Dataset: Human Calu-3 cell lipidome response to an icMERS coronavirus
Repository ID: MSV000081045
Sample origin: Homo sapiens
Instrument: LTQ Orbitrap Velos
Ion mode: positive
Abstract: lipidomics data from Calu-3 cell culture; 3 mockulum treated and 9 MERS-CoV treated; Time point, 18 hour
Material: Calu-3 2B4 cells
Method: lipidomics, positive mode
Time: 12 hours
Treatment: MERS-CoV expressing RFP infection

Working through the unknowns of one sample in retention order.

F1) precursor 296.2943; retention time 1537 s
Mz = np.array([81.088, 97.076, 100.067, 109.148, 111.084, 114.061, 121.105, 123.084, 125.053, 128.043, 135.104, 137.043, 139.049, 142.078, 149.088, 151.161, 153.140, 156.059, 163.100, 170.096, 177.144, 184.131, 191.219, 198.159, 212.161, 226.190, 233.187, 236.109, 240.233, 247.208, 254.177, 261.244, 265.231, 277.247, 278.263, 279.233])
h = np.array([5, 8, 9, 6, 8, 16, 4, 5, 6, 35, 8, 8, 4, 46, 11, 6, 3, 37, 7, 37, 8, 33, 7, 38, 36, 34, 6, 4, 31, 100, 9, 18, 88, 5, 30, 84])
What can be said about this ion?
Best ion formula, uncertain: C19H38NO+. A better scan would help confirm this. Much of the strong signal is not assigned to this ion.

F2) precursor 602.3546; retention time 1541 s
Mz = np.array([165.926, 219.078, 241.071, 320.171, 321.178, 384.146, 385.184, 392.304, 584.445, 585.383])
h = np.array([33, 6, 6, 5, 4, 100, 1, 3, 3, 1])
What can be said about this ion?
Likely Cn1c(=O)n(Cc2cc(C(C)(C)C)c(O)c(C(C)(C)C)c2)c(=O)n(Cc2cc(C(C)(C)C)c(O)c(C(C)(C)C)c2)c1=O (C34H49N3O5, [M+Na]+). A better scan would help confirm this. Confidence 0.71.
Ranked candidates for C34H49N3O5 [M+Na]+: Cn1c(=O)n(Cc2cc(C(C)(C)C)c(O)c(C(C)(C)C)c2)c(=O)n(Cc2cc(C(C)(C)C)c(O)c(C(C)(C)C)c2)c1=O, p=71% | something else, p=29%
Peak formulas, by exact mass: 219.078: C14H12NaO+

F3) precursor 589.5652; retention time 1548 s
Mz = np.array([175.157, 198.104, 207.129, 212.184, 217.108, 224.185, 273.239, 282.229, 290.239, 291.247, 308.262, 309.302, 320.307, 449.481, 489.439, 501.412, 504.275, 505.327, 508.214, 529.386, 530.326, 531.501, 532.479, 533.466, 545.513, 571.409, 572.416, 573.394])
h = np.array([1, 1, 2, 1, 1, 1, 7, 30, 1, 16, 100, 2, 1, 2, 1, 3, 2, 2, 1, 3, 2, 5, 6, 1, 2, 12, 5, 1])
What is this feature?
Best ion formula, uncertain: C38H73N2O2+. A better scan would help confirm this. Much of the strong signal is not assigned to this ion.

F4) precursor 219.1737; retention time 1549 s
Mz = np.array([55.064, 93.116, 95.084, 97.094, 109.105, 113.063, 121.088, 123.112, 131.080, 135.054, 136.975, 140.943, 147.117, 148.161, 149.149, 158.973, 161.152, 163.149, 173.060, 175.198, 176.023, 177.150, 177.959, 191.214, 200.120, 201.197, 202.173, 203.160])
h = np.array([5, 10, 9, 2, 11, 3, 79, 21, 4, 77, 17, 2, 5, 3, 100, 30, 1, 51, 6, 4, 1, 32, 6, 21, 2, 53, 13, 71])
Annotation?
Best ion formula, uncertain: C15H23O+. A better scan would help confirm this. Much of the strong signal is not assigned to this ion.

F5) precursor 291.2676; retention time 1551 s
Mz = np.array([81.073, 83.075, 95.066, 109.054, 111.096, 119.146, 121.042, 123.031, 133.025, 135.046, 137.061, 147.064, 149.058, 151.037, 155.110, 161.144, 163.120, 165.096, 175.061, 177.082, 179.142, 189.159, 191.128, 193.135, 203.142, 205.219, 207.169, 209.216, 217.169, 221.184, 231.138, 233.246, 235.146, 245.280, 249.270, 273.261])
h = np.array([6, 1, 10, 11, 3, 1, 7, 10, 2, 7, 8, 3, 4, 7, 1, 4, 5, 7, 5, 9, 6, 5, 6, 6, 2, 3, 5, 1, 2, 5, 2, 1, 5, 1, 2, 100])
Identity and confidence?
Best ion formula, uncertain: C20H35O+. A better scan would help confirm this.

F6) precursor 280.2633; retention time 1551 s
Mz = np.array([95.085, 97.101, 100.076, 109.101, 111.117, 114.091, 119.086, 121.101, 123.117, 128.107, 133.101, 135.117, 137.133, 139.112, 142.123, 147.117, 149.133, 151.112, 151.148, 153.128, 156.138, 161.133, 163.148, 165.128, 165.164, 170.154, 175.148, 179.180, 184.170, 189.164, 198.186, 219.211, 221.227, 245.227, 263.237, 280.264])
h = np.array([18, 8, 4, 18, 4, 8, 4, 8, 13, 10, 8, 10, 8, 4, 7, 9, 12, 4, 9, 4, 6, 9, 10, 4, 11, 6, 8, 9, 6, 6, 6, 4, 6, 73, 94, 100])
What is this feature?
A weak lead: FA 18:2 amide, C18H33NO, [M+H]+. Confidence 0.70.
Peak formulas, by exact mass: 280.264: C18H34NO+ (precursor) | 263.237: C18H31O+ (NH3 lost) | 245.227: C18H29+ (H2O + NH3 lost) | 221.227: C16H29+ (C2H5NO lost) | 198.186: C12H24NO+ (C6H10 lost) | 184.170: C11H22NO+ (C7H12 lost) | 179.180: C13H23+ | 170.154: C10H20NO+ | 165.164: C12H21+ | 163.148: C12H19+ | 156.138: C9H18NO+ | 151.148: C11H19+ | 151.112: C10H15O+ | 149.133: C11H17+ | 147.117: C11H15+ | 142.123: C8H16NO+ | 139.112: C9H15O+ | 137.133: C10H17+ | 135.117: C10H15+ | 133.101: C10H13+ | 128.107: C7H14NO+ | 123.117: C9H15+ | 121.101: C9H13+ | 119.086: C9H11+ | 114.091: C6H12NO+ | 111.117: C8H15+ | 109.101: C8H13+ | 100.076: C5H10NO+ | 97.101: C7H13+ | 95.085: C7H11+

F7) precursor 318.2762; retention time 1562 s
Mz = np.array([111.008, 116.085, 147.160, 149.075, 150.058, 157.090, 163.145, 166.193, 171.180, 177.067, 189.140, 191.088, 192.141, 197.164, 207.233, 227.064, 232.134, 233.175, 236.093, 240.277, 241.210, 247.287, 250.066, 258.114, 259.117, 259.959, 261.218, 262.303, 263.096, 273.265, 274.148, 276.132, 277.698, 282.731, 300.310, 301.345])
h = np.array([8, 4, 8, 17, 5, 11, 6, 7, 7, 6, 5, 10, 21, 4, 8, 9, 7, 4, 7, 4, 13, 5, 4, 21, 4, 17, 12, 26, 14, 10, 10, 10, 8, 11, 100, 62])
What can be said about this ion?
Best ion formula, uncertain: C19H37NNaO+. Another ion of the same compound would help confirm this. Much of the strong signal is not assigned to this ion.

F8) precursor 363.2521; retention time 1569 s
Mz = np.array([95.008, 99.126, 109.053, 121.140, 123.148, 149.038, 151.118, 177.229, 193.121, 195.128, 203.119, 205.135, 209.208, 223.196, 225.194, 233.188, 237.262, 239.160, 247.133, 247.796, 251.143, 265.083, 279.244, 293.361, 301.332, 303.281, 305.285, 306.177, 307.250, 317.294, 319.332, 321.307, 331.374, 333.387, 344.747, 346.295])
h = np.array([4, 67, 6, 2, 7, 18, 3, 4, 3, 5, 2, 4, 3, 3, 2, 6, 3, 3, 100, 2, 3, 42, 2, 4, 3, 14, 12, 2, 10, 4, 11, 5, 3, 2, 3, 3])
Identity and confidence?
Best ion formula, uncertain: C22H35O4+.

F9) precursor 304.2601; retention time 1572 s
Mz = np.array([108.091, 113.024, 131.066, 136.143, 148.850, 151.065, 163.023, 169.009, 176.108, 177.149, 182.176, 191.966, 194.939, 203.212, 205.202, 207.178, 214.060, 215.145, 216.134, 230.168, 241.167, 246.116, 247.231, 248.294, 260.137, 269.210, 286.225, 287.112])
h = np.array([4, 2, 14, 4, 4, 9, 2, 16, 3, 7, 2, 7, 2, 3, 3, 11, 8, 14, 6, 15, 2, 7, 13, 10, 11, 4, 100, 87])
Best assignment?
The ion is C18H35NNaO+. Another ion of the same compound would help confirm this. Much of the strong signal is not assigned to this ion.

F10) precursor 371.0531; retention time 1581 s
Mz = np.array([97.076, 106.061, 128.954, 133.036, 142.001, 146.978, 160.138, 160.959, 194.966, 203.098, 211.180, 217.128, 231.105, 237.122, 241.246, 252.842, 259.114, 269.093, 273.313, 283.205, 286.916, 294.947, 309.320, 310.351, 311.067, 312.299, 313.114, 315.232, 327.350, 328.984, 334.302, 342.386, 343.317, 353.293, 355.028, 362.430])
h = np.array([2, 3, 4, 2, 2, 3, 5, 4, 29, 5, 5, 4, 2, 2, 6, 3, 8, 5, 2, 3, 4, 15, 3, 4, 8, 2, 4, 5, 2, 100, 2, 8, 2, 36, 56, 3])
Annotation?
Reads as metal adduct ion. A better scan would help confirm this. Confidence 0.76.

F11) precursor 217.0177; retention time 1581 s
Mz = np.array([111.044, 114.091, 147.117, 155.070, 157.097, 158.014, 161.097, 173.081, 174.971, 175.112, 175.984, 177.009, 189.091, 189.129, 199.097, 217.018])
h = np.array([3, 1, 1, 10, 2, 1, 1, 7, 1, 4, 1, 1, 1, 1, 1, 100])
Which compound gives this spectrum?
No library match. No confident formula.

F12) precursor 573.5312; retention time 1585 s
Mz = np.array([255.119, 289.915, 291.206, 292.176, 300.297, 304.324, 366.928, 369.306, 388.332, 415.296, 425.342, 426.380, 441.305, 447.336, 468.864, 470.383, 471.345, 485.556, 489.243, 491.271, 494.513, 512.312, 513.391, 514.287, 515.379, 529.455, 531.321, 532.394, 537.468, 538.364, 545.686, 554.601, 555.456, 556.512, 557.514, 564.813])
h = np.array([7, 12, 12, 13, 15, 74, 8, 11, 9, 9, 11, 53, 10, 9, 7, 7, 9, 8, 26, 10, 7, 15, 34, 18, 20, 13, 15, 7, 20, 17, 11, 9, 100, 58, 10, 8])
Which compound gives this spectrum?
Best ion formula, uncertain: C35H70N2NaO2+. Another ion of the same compound would help confirm this. Much of the strong signal is not assigned to this ion.

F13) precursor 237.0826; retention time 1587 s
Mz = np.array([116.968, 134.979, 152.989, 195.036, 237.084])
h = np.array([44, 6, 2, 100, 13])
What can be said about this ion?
Probably not a sample metabolite as such: calcium adduct ion, CaC8H21O3S+. Confidence 0.93.

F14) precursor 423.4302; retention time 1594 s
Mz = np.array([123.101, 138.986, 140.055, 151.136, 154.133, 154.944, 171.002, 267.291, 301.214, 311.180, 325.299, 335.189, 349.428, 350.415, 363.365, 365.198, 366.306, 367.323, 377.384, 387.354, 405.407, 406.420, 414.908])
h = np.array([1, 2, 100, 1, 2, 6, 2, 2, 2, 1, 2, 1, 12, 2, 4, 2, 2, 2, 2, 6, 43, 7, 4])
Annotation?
Best ion formula, uncertain: C27H55N2O+. A better scan would help confirm this. Much of the strong signal is not assigned to this ion.

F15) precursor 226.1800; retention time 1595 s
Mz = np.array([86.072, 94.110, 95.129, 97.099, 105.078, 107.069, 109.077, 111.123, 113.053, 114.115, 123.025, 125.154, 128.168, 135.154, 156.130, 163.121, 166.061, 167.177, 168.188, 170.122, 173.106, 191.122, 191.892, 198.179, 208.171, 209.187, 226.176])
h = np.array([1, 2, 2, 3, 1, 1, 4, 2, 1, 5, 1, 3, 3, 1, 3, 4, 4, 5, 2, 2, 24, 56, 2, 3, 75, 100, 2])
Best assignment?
The ion is C13H24NO2+. A better scan would help confirm this. Much of the strong signal is not assigned to this ion.
